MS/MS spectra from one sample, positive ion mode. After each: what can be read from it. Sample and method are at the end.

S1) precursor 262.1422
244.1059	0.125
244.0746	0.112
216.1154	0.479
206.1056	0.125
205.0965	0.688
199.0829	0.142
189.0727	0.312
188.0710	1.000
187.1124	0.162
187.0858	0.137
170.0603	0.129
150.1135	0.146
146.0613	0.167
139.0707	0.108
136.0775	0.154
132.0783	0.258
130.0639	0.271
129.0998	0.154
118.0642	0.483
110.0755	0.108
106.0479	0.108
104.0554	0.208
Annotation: Ion formula probably C15H20NO3+. Eluted at 1.9 min.

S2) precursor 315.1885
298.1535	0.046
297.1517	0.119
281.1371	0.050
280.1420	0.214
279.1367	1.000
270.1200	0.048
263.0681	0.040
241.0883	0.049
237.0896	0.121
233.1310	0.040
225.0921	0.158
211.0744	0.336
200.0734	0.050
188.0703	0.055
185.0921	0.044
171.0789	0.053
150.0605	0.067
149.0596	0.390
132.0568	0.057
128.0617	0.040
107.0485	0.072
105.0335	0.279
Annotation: Probably not a sample metabolite as such: calcium adduct ion, CaC12H32N2O3Na+. (p = 0.53). Eluted at 2.7 min.

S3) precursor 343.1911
333.1043	0.065
327.2213	0.074
251.0002	0.057
241.2363	0.057
241.1168	0.057
240.2323	0.072
236.1136	0.074
234.1258	0.077
164.0784	0.166
163.0749	1.000 C10H11O2+
159.9455	0.067
159.0803	0.060 C11H11O+
149.0609	0.084
149.0361	0.060
147.0813	0.060 C10H11O+
142.0918	0.057
136.1168	0.060
130.0480	0.097
118.0854	0.062
117.0054	0.057
106.0375	0.060
105.0333	0.303 C7H5O+
Annotation: Ion formula probably C21H27O4+. (p = 0.69). Eluted at 4.9 min.

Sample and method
Species: Homo sapiens
Instrument: maXis
Preparation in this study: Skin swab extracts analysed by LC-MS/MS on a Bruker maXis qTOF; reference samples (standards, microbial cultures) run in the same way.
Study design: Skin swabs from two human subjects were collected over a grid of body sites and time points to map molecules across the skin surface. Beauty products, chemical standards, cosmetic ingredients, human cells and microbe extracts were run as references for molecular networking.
Sample metadata: material: skin swab
Title: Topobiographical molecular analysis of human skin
